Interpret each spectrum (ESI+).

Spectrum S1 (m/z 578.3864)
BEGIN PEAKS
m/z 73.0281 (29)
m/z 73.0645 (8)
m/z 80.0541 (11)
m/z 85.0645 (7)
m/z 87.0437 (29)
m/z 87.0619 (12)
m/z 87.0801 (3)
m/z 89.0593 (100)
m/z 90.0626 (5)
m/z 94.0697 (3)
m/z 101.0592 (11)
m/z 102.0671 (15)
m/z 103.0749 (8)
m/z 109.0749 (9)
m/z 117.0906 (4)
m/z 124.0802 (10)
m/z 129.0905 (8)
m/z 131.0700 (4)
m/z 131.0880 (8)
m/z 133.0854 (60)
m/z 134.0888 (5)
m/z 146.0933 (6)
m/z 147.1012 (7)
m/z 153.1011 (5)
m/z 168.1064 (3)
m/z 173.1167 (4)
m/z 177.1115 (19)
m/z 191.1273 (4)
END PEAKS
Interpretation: By mass alone: 147.1012 C7H15O3+, 133.0854 C6H13O3+, 129.0905 C7H13O2+, 103.0749 C5H11O2+, 101.0592 C5H9O2+, 89.0593 C4H9O2+, 87.0437 C4H7O2+, 85.0645 C5H9O+, 73.0645 C4H9O+, 73.0281 C3H5O2+. Commonly read as 133.0854 (polyethylene glycol unit), 89.0593 (polyethylene glycol unit), though other structures fit. Elutes at 28.8 min.

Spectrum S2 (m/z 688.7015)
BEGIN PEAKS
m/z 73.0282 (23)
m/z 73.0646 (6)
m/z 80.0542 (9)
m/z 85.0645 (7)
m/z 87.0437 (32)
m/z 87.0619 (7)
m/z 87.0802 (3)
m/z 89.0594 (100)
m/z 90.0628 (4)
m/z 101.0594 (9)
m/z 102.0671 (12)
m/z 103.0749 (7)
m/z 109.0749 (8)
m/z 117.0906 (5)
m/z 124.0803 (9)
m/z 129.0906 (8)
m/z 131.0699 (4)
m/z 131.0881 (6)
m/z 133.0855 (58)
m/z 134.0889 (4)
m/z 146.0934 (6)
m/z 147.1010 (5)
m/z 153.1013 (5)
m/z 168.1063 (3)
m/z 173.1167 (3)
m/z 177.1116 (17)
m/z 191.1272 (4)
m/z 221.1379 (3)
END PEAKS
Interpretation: By mass alone: 147.1010 C7H15O3+, 133.0855 C6H13O3+, 129.0906 C7H13O2+, 117.0906 C6H13O2+, 103.0749 C5H11O2+, 101.0594 C5H9O2+, 89.0594 C4H9O2+, 87.0437 C4H7O2+, 85.0645 C5H9O+, 73.0646 C4H9O+, 73.0282 C3H5O2+. Commonly read as 133.0855 (polyethylene glycol unit), 89.0594 (polyethylene glycol unit), though other structures fit. Elutes at 28.9 min.

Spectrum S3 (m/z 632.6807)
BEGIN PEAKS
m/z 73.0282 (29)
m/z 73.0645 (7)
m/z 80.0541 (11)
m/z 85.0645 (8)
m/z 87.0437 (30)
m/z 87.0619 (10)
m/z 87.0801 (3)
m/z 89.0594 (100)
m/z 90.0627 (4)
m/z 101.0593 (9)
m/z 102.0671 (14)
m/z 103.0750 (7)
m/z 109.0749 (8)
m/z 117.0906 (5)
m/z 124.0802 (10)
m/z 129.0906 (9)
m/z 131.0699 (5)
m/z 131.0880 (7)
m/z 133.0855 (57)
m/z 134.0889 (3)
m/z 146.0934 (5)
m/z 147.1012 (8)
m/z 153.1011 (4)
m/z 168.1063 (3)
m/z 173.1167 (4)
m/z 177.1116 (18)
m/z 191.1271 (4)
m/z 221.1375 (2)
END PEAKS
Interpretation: By mass alone: 147.1012 C7H15O3+, 133.0855 C6H13O3+, 129.0906 C7H13O2+, 117.0906 C6H13O2+, 103.0750 C5H11O2+, 101.0593 C5H9O2+, 89.0594 C4H9O2+, 87.0437 C4H7O2+, 85.0645 C5H9O+, 73.0645 C4H9O+, 73.0282 C3H5O2+. Commonly read as 133.0855 (polyethylene glycol unit), 89.0594 (polyethylene glycol unit), though other structures fit. Elutes at 28.9 min.

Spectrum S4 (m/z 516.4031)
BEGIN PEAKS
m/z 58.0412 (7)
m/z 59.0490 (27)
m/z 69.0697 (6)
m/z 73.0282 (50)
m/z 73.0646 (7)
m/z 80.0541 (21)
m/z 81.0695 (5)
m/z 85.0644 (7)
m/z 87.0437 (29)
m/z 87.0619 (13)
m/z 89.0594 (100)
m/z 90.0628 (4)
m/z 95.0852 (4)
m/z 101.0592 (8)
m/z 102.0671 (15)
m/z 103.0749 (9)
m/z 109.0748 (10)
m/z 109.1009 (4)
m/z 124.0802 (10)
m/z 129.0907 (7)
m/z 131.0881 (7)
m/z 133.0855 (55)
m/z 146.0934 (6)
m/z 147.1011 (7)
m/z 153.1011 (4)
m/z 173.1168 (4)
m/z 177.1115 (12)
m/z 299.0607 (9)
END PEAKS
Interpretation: Tentative composition C32H54NO4+. Elutes at 28.9 min.
Assigned peaks: 59.0490 C3H7O+ | 69.0697 C5H9+ | 73.0282 C3H5O2+ | 73.0646 C4H9O+ | 81.0695 C6H9+ | 85.0644 C5H9O+ | 87.0437 C4H7O2+ | 95.0852 C7H11+ | 101.0592 C5H9O2+ | 103.0749 C5H11O2+ | 129.0907 C7H13O2+ | 147.1011 C7H15O3+ | 173.1168 C9H17O3+

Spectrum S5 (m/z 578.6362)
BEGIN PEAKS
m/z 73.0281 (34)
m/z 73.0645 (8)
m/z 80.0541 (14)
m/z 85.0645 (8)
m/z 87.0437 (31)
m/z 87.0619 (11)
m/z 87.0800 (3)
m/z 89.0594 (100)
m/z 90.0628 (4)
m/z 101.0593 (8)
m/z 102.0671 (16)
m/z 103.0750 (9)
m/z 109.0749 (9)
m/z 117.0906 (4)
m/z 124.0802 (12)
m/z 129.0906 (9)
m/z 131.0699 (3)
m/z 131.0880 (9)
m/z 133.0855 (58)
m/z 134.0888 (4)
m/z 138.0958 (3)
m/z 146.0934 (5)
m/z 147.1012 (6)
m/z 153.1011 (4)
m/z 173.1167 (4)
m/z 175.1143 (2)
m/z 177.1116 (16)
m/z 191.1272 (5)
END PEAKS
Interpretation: By mass alone: 147.1012 C7H15O3+, 133.0855 C6H13O3+, 129.0906 C7H13O2+, 103.0750 C5H11O2+, 101.0593 C5H9O2+, 89.0594 C4H9O2+, 87.0437 C4H7O2+, 85.0645 C5H9O+, 73.0645 C4H9O+, 73.0281 C3H5O2+. Commonly read as 133.0855 (polyethylene glycol unit), 89.0594 (polyethylene glycol unit), though other structures fit. Elutes at 28.9 min.

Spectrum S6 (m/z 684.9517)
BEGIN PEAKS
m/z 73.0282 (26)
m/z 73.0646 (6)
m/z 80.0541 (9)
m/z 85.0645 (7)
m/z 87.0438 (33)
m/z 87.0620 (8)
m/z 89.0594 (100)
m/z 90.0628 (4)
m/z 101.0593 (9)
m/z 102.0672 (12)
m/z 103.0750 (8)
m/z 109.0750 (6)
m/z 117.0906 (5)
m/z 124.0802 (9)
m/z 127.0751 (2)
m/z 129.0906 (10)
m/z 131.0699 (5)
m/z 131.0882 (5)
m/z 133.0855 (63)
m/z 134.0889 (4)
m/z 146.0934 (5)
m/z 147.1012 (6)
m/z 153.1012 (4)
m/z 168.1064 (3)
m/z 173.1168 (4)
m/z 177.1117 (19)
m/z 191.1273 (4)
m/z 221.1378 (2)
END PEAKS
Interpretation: By mass alone: 147.1012 C7H15O3+, 133.0855 C6H13O3+, 131.0699 C6H11O3+, 129.0906 C7H13O2+, 117.0906 C6H13O2+, 103.0750 C5H11O2+, 101.0593 C5H9O2+, 89.0594 C4H9O2+, 87.0438 C4H7O2+, 85.0645 C5H9O+, 73.0646 C4H9O+, 73.0282 C3H5O2+. Commonly read as 133.0855 (polyethylene glycol unit), 89.0594 (polyethylene glycol unit), though other structures fit. Elutes at 29.0 min.

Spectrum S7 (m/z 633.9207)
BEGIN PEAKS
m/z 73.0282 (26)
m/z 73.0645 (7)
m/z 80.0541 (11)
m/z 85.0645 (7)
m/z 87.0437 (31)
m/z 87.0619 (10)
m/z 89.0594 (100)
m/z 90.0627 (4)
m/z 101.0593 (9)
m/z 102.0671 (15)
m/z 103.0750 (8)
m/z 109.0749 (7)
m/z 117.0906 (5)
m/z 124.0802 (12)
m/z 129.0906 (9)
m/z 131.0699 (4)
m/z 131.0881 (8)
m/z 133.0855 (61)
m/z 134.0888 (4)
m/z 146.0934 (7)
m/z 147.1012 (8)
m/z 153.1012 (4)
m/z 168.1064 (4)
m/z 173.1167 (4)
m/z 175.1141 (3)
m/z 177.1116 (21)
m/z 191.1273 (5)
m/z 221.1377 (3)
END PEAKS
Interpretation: By mass alone: 147.1012 C7H15O3+, 133.0855 C6H13O3+, 129.0906 C7H13O2+, 117.0906 C6H13O2+, 103.0750 C5H11O2+, 101.0593 C5H9O2+, 89.0594 C4H9O2+, 87.0437 C4H7O2+, 85.0645 C5H9O+, 73.0645 C4H9O+, 73.0282 C3H5O2+. Commonly read as 133.0855 (polyethylene glycol unit), 89.0594 (polyethylene glycol unit), though other structures fit. Elutes at 29.0 min.

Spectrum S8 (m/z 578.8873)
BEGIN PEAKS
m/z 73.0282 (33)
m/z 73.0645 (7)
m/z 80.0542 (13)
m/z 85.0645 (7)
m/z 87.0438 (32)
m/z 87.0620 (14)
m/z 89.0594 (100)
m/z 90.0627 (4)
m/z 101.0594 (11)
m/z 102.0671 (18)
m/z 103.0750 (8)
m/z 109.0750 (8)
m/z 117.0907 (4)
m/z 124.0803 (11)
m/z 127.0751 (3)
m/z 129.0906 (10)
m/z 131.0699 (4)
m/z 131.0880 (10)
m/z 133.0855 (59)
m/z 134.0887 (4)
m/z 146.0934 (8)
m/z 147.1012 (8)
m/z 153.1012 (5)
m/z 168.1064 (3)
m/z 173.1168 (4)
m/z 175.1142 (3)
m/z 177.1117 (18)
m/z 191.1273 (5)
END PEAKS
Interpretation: By mass alone: 153.1012 C8H13N2O+, 147.1012 C7H15O3+, 133.0855 C6H13O3+, 129.0906 C7H13O2+, 103.0750 C5H11O2+, 101.0594 C5H9O2+, 89.0594 C4H9O2+, 87.0438 C4H7O2+, 85.0645 C5H9O+, 73.0645 C4H9O+, 73.0282 C3H5O2+. Commonly read as 133.0855 (polyethylene glycol unit), 89.0594 (polyethylene glycol unit), though other structures fit. Elutes at 29.1 min.

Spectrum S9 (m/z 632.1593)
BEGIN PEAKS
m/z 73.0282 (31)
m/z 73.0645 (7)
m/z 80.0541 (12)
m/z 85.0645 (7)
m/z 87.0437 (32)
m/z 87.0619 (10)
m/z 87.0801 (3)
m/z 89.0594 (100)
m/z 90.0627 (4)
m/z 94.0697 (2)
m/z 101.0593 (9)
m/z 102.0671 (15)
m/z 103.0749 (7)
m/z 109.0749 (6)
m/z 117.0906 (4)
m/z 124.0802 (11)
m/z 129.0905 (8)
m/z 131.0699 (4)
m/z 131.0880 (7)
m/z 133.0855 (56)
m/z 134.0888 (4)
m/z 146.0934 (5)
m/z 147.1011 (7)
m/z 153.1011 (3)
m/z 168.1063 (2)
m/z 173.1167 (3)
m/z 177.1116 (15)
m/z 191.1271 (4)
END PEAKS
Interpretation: Ranked ion formulas (unconfirmed): C29H30NO15+ 0.63. Under C29H30NO15+: fragments: 191.1271 C9H19O4+, 177.1116 C8H17O4+, 147.1011 C7H15O3+, 133.0855 C6H13O3+, 131.0699 C6H11O3+, 129.0905 C7H13O2+, 117.0906 C6H13O2+, 103.0749 C5H11O2+, 101.0593 C5H9O2+, 89.0594 C4H9O2+, 87.0437 C4H7O2+, 85.0645 C5H9O+, 73.0645 C4H9O+, 73.0282 C3H5O2+. Elutes at 29.1 min.

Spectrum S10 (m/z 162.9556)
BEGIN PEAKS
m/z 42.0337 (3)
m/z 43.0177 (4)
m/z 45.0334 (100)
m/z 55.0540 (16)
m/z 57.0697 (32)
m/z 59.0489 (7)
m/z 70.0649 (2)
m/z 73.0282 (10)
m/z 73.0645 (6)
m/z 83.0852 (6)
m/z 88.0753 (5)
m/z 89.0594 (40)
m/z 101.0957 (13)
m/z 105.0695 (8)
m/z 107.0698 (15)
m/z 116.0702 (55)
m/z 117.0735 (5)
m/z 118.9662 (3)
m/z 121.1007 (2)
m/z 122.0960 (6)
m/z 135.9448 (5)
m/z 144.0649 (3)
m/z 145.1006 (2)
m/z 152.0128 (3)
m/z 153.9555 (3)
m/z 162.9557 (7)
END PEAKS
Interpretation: Not annotated. Elutes at 29.1 min.

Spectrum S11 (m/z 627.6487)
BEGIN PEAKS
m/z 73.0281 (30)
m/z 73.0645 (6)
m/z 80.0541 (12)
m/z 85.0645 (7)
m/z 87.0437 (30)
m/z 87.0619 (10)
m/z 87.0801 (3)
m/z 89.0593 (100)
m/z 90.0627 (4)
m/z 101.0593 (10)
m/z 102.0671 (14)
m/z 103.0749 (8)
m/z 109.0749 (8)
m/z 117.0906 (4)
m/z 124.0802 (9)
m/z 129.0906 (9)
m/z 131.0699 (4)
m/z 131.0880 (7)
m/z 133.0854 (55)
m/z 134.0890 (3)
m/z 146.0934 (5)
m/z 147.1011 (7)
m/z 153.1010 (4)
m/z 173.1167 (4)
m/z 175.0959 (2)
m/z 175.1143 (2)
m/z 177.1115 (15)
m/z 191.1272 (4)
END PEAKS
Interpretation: By mass alone: 147.1011 C7H15O3+, 133.0854 C6H13O3+, 129.0906 C7H13O2+, 103.0749 C5H11O2+, 101.0593 C5H9O2+, 89.0593 C4H9O2+, 87.0437 C4H7O2+, 85.0645 C5H9O+, 73.0645 C4H9O+, 73.0281 C3H5O2+. Commonly read as 133.0854 (polyethylene glycol unit), 89.0593 (polyethylene glycol unit), though other structures fit. Elutes at 29.2 min.

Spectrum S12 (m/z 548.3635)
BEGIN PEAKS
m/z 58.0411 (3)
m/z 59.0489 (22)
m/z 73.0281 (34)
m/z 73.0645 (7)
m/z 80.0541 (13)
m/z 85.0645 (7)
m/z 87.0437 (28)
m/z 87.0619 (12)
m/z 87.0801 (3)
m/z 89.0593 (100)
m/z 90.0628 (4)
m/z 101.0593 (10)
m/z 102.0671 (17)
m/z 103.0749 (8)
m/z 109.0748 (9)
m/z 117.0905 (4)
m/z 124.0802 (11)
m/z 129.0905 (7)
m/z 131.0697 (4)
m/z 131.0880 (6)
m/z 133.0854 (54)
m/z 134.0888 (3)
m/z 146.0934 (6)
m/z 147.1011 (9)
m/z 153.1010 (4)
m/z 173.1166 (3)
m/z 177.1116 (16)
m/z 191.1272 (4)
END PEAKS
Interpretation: Tentative composition C24H54NO12+. The call may need more than this one scan. Elutes at 29.2 min.
Assigned peaks: 59.0489 C3H7O+ | 73.0281 C3H5O2+ | 73.0645 C4H9O+ | 85.0645 C5H9O+ | 87.0437 C4H7O2+ | 89.0593 C4H9O2+ | 101.0593 C5H9O2+ | 103.0749 C5H11O2+ | 129.0905 C7H13O2+ | 133.0854 C6H13O3+ | 147.1011 C7H15O3+ | 177.1116 C8H17O4+

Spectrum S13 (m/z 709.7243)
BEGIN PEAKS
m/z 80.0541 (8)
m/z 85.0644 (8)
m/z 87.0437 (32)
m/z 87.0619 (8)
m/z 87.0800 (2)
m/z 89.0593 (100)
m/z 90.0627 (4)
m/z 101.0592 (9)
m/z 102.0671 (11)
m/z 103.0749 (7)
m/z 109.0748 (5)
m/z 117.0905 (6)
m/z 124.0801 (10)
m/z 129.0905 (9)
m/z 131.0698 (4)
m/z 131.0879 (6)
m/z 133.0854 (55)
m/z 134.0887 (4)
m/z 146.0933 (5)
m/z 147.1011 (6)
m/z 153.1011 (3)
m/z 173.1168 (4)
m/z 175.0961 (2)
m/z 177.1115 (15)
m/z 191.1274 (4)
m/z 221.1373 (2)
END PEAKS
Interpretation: By mass alone: 147.1011 C7H15O3+, 133.0854 C6H13O3+, 129.0905 C7H13O2+, 117.0905 C6H13O2+, 103.0749 C5H11O2+, 101.0592 C5H9O2+, 89.0593 C4H9O2+, 87.0437 C4H7O2+, 85.0644 C5H9O+. Commonly read as 133.0854 (polyethylene glycol unit), 89.0593 (polyethylene glycol unit), though other structures fit. Elutes at 29.2 min.

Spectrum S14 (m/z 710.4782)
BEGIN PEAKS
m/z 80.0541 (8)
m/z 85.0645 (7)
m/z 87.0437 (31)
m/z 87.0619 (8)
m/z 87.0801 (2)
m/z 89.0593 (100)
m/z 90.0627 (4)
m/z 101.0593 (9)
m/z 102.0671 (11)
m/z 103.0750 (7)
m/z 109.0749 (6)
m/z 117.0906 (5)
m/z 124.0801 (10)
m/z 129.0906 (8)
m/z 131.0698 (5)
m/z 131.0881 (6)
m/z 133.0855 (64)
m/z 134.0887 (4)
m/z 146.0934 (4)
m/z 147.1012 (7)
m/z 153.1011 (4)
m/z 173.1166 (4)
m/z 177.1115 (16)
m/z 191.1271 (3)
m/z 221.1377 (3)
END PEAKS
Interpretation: By mass alone: 147.1012 C7H15O3+, 133.0855 C6H13O3+, 129.0906 C7H13O2+, 117.0906 C6H13O2+, 103.0750 C5H11O2+, 101.0593 C5H9O2+, 89.0593 C4H9O2+, 87.0437 C4H7O2+, 85.0645 C5H9O+. Commonly read as 133.0855 (polyethylene glycol unit), 89.0593 (polyethylene glycol unit), though other structures fit. Ranked ion formulas (unconfirmed): C37H69NNaO10+ 0.12. Elutes at 29.2 min.

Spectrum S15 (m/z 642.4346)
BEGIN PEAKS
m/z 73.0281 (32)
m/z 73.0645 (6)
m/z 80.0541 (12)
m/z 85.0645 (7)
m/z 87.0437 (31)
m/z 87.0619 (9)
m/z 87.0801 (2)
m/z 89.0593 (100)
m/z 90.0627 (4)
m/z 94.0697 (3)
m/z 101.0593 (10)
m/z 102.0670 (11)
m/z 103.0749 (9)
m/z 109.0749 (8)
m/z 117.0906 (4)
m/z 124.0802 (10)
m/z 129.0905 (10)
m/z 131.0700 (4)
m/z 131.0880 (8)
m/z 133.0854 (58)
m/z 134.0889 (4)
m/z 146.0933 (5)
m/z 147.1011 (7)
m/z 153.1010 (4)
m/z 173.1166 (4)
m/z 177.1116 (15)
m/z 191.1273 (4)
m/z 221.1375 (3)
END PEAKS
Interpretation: By mass alone: 147.1011 C7H15O3+, 133.0854 C6H13O3+, 129.0905 C7H13O2+, 103.0749 C5H11O2+, 101.0593 C5H9O2+, 89.0593 C4H9O2+, 87.0437 C4H7O2+, 85.0645 C5H9O+, 73.0645 C4H9O+, 73.0281 C3H5O2+. Commonly read as 133.0854 (polyethylene glycol unit), 89.0593 (polyethylene glycol unit), though other structures fit. Elutes at 29.2 min.

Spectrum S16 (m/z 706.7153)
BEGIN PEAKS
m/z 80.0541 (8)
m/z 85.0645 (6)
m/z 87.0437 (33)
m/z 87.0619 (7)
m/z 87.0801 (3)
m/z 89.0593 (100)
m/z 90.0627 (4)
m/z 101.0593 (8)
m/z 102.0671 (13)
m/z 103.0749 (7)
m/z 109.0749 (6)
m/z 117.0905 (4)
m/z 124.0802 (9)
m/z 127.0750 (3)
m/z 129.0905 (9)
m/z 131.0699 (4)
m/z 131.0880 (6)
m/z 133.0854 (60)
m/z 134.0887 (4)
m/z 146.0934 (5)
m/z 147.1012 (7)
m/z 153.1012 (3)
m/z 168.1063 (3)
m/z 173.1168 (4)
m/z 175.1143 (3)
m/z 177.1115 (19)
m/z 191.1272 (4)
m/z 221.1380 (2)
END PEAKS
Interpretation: By mass alone: 147.1012 C7H15O3+, 133.0854 C6H13O3+, 129.0905 C7H13O2+, 103.0749 C5H11O2+, 101.0593 C5H9O2+, 89.0593 C4H9O2+, 87.0437 C4H7O2+, 85.0645 C5H9O+. Commonly read as 133.0854 (polyethylene glycol unit), 89.0593 (polyethylene glycol unit), though other structures fit. Elutes at 29.2 min.

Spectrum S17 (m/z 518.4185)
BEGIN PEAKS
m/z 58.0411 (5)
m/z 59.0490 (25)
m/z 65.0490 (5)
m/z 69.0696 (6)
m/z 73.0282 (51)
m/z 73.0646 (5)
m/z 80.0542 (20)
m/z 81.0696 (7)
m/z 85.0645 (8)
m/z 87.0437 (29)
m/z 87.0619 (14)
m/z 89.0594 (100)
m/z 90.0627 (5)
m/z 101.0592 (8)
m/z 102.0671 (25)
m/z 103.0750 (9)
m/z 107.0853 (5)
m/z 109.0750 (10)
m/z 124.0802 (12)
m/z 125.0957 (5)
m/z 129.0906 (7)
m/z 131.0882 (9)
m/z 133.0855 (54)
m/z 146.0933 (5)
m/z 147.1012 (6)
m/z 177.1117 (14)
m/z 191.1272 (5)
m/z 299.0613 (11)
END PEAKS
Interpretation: C32H56NO4+; most likely C32H52O4 as [M+NH4]+. No structure assigned. Elutes at 29.3 min.
Assigned peaks: 59.0490 C3H7O+ | 69.0696 C5H9+ | 73.0282 C3H5O2+ | 73.0646 C4H9O+ | 81.0696 C6H9+ | 85.0645 C5H9O+ | 87.0437 C4H7O2+ | 101.0592 C5H9O2+ | 103.0750 C5H11O2+ | 107.0853 C8H11+ | 125.0957 C8H13O+ | 129.0906 C7H13O2+ | 147.1012 C7H15O3+ | 191.1272 C9H19O4+

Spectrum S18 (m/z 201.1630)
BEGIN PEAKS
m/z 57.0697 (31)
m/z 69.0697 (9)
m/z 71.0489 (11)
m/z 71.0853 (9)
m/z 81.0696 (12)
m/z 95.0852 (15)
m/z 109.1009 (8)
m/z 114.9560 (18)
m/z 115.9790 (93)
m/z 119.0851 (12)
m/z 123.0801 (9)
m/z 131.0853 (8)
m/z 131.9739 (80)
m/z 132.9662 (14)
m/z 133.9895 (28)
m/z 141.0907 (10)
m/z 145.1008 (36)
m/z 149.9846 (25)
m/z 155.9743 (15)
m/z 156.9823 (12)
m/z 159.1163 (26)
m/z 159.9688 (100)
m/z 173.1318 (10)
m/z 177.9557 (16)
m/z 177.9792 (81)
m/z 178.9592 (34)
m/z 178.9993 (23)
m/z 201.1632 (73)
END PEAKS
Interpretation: Tentative composition C15H21+. Some main peaks are unassigned, so the spectrum may be mixed. Elutes at 29.3 min.

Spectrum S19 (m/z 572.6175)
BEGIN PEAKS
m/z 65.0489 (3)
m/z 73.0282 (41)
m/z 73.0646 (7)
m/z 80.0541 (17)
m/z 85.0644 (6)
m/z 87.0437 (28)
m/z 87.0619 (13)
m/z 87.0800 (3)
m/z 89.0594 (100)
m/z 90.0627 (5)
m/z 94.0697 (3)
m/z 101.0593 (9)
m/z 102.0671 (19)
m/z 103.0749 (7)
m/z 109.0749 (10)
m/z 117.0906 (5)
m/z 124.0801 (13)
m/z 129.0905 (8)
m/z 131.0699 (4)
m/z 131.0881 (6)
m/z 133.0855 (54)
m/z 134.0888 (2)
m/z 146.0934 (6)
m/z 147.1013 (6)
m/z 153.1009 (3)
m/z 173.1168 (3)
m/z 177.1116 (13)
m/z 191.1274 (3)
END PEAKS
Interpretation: By mass alone: 147.1013 C7H15O3+, 133.0855 C6H13O3+, 129.0905 C7H13O2+, 103.0749 C5H11O2+, 101.0593 C5H9O2+, 89.0594 C4H9O2+, 87.0437 C4H7O2+, 85.0644 C5H9O+, 73.0646 C4H9O+, 73.0282 C3H5O2+. Commonly read as 133.0855 (polyethylene glycol unit), 89.0594 (polyethylene glycol unit), though other structures fit. Elutes at 29.3 min.

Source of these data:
Organism: Archangium primigenium
MS platform: Orbitrap Fusion
Method: Orbitrap Fusion
Study: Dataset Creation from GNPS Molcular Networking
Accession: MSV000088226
